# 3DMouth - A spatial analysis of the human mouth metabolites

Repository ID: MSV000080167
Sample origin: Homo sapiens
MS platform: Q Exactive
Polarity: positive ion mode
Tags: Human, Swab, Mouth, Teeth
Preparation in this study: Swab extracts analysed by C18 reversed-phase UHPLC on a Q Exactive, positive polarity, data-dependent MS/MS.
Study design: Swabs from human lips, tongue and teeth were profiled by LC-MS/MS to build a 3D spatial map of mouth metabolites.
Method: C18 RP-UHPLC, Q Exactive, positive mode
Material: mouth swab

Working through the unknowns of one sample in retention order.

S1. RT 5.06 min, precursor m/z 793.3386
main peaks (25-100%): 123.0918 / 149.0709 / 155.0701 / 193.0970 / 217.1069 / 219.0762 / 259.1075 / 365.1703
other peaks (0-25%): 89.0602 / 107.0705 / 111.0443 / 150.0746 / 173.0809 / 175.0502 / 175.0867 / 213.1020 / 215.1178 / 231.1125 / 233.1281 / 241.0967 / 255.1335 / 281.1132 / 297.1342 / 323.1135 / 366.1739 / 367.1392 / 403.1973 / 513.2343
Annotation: Low-mass fragments fit 123.0918 C7H11N2+, 111.0443 C6H7O2+, 107.0705 C4H11O3+, 89.0602 C4H9O2+.

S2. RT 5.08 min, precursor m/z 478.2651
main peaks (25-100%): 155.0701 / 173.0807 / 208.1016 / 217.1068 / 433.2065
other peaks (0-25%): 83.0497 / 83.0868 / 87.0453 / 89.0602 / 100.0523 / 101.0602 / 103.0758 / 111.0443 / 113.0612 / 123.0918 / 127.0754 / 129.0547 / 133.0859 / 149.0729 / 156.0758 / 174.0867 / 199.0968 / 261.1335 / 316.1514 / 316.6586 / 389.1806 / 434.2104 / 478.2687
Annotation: Low-mass fragments fit 101.0602 C5H9O2+, 89.0602 C4H9O2+, 83.0497 C5H7O+.

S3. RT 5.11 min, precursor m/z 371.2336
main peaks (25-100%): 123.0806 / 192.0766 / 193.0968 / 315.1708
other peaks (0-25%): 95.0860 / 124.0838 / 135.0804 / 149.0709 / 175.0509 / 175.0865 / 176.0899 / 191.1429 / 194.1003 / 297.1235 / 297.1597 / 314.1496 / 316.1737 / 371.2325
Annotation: Likely formula C22H30N2O3 ([M+H]+, ion C22H31N2O3+). Confidence 0.89.
Peaks: 123.0806: C8H11O+; 175.0865: C10H11N2O+; 193.0968: C10H13N2O2+; 315.1708: C18H23N2O3+; 371.2325: C22H31N2O3+ (precursor)

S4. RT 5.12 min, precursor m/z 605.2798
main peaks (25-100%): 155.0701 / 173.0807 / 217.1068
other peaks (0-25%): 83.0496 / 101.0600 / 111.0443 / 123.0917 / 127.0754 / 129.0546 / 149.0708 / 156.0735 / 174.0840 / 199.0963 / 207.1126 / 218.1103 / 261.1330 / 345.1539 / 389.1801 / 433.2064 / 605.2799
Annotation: Likely formula C28H44O14 ([M+H]+, ion C28H45O14+). Confidence 0.71.
Peaks: 83.0496: C5H7O+; 111.0443: C6H7O2+; 127.0754: C7H11O2+; 129.0546: C6H9O3+; 199.0963: C10H15O4+; 217.1068: C10H17O5+; 389.1801: C18H29O9+; 605.2799: C28H45O14+ (precursor)

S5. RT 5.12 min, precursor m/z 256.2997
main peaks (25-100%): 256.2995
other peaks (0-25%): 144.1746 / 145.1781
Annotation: Ion formula C17H38N+; adduct and structure open. Likely class: Organonitrogen compounds. Confidence 1.00.
Peaks: 144.1746: C9H22N+; 256.2995: C17H38N+ (precursor)

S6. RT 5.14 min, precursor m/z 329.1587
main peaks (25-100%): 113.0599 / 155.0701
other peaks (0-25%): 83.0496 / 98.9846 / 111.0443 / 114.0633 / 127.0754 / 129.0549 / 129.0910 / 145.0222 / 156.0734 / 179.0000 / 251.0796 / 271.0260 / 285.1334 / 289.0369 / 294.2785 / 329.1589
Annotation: Formula candidates: C16H25O7+ 0.56. If right, neutral C16H24O7, [M+H]+. If C16H25O7+: assigned ions: 127.0754 C7H11O2+, 113.0599 C6H9O2+, 111.0443 C6H7O2+, 83.0496 C5H7O+.

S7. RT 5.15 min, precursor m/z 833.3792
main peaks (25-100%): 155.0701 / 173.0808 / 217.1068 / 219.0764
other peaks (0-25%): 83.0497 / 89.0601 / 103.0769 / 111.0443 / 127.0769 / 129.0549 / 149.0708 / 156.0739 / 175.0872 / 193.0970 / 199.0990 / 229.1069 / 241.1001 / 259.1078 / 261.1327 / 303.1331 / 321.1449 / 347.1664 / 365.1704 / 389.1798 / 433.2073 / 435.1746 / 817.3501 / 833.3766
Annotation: Low-mass fragments fit 129.0549 C6H9O3+, 111.0443 C6H7O2+, 83.0497 C5H7O+.

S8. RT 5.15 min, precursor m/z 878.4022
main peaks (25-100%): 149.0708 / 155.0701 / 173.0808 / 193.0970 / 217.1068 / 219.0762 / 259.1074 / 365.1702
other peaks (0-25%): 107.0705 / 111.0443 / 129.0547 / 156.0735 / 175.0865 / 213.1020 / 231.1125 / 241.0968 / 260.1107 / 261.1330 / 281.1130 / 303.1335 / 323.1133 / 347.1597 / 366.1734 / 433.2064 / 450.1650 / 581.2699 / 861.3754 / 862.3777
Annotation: Ion formula probably C41H60N5O16+. Confidence 0.58.
Peaks: 107.0705: C4H11O3+; 111.0443: C6H7O2+; 129.0547: C6H9O3+; 149.0708: C8H9N2O+; 193.0970: C10H13N2O2+; 213.1020: C13H13N2O+; 217.1068: C10H17O5+; 219.0762: C11H11N2O3+; 281.1130: C13H17N2O5+; 861.3754: C41H57N4O16+; 862.3777: C40H56N5O16+

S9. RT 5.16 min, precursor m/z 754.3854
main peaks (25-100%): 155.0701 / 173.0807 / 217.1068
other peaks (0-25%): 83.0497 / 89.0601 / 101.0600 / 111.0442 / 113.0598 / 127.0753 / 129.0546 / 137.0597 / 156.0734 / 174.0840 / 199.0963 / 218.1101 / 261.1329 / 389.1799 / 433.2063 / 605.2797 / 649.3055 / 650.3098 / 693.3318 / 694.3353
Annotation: Likely formula C34H56O17 ([M+NH4]+, ion C34H60NO17+). Confidence 0.85.
Peaks: 83.0497: C5H7O+; 111.0442: C6H7O2+; 127.0753: C7H11O2+; 129.0546: C6H9O3+; 217.1068: C10H17O5+; 261.1329: C12H21O6+; 389.1799: C18H29O9+; 433.2063: C20H33O10+; 649.3055: C30H49O15+; 693.3318: C32H53O16+

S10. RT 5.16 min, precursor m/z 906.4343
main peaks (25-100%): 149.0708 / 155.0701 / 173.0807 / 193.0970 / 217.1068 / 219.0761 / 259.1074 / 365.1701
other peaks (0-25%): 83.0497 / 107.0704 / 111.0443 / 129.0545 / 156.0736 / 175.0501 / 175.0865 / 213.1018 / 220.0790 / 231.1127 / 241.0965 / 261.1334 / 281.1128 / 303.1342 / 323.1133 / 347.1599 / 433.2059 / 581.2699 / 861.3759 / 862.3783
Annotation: Low-mass fragments fit 107.0704 C4H11O3+, 83.0497 C5H7O+.

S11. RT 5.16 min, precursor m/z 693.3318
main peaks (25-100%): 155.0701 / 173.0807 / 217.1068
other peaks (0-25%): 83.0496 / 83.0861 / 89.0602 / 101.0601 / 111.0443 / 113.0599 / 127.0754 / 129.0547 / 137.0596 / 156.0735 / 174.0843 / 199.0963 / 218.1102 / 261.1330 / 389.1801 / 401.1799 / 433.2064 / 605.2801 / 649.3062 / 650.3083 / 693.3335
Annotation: Likely formula C32H52O16 ([M+H]+, ion C32H53O16+). Confidence 0.77.
Peaks: 83.0496: C5H7O+; 111.0443: C6H7O2+; 127.0754: C7H11O2+; 129.0547: C6H9O3+; 217.1068: C10H17O5+; 261.1330: C12H21O6+; 389.1801: C18H29O9+; 401.1799: C19H29O9+; 433.2064: C20H33O10+; 649.3062: C30H49O15+; 693.3335: C32H53O16+ (precursor)

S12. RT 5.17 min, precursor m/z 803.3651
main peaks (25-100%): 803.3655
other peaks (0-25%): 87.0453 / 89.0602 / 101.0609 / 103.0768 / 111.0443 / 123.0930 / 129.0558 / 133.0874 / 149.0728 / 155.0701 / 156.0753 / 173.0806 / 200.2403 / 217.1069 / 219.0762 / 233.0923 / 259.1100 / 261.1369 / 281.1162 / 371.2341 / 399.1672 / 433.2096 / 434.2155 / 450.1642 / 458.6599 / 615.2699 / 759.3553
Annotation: Low-mass fragments fit 129.0558 C6H9O3+, 111.0443 C6H7O2+, 89.0602 C4H9O2+. Commonly read as 89.0602 (polyethylene glycol unit), though other structures fit.

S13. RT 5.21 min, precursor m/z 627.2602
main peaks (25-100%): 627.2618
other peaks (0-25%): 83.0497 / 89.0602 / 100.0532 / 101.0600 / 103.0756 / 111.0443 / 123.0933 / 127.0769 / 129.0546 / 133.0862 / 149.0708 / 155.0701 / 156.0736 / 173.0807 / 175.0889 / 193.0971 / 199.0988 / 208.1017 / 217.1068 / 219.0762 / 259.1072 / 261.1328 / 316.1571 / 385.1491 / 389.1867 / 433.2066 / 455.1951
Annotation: Ion formula probably C28H44NaO14+. This ion alone may not settle the call. Confidence 0.56.
Peaks: 83.0497: C5H7O+; 89.0602: C4H9O2+; 101.0600: C5H9O2+; 103.0756: C5H11O2+; 111.0443: C6H7O2+; 129.0546: C6H9O3+; 217.1068: C10H17O5+; 627.2618: C28H44NaO14+ (precursor)

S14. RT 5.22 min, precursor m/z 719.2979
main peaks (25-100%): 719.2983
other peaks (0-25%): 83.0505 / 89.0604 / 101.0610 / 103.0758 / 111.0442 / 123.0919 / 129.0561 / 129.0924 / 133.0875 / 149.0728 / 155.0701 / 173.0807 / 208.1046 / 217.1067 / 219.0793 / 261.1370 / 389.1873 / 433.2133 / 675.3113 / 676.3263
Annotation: Precursor loses CO2 to 675.3113. Low-mass fragments fit 123.0919 C7H11N2+, 103.0758 C5H11O2+, 89.0604 C4H9O2+.

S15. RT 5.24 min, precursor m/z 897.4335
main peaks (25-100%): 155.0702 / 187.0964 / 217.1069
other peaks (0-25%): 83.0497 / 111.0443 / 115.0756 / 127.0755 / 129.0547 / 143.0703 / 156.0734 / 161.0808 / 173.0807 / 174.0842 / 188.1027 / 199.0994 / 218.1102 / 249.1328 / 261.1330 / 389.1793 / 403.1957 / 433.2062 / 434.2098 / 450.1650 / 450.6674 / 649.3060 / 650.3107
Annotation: Ion formula probably C41H69O21+. This ion alone may not settle the call. Confidence 0.88.
Peaks: 83.0497: C5H7O+; 111.0443: C6H7O2+; 115.0756: C6H11O2+; 129.0547: C6H9O3+; 143.0703: C7H11O3+; 161.0808: C7H13O4+; 187.0964: C9H15O4+; 217.1069: C10H17O5+; 261.1330: C12H21O6+; 403.1957: C19H31O9+; 433.2062: C20H33O10+; 649.3060: C30H49O15+

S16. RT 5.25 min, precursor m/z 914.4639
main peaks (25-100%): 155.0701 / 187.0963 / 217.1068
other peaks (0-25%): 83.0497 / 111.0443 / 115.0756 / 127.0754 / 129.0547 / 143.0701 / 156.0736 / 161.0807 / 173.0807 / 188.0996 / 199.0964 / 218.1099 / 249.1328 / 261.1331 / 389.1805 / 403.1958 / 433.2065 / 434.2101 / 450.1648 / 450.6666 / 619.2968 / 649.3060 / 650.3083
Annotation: Likely formula C41H68O21 ([M+NH4]+, ion C41H72NO21+). Confidence 0.90.
Peaks: 83.0497: C5H7O+; 111.0443: C6H7O2+; 115.0756: C6H11O2+; 129.0547: C6H9O3+; 143.0701: C7H11O3+; 161.0807: C7H13O4+; 187.0963: C9H15O4+; 217.1068: C10H17O5+; 249.1328: C11H21O6+; 261.1331: C12H21O6+; 389.1805: C18H29O9+; 403.1958: C19H31O9+; 433.2065: C20H33O10+; 450.1648: C33H22O2+•; 649.3060: C30H49O15+

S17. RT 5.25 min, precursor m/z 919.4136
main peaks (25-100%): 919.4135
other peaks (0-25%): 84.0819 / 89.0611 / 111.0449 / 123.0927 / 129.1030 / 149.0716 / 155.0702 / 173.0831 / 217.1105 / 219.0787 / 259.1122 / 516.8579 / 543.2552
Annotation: Likely formula C41H68O21 ([M+Na]+, ion C41H68NaO21+). This ion alone may not settle the call. Confidence 0.84.
Peaks: 111.0449: C6H7O2+; 219.0787: C14H12NaO+; 259.1122: C19H15O+; 543.2552: C28H40NaO9+; 919.4135: C41H68NaO21+ (precursor)

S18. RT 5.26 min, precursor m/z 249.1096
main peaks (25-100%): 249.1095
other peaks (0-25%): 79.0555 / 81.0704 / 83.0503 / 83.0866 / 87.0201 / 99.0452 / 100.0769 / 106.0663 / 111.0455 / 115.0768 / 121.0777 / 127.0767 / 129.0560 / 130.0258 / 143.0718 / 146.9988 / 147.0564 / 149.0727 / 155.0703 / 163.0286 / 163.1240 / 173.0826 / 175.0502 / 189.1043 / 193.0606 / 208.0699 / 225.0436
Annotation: Ion formula probably C12H18NaO4+. A better scan would help confirm this.

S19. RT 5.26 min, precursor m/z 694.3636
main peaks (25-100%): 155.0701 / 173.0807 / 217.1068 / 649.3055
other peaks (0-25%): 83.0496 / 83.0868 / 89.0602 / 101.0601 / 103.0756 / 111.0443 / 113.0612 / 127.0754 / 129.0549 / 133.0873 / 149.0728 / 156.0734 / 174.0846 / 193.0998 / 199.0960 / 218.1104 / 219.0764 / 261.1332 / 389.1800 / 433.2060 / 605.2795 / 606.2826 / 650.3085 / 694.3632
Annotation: Precursor loses C2H7N to 649.3055. Low-mass fragments fit 89.0602 C4H9O2+, 83.0496 C5H7O+.
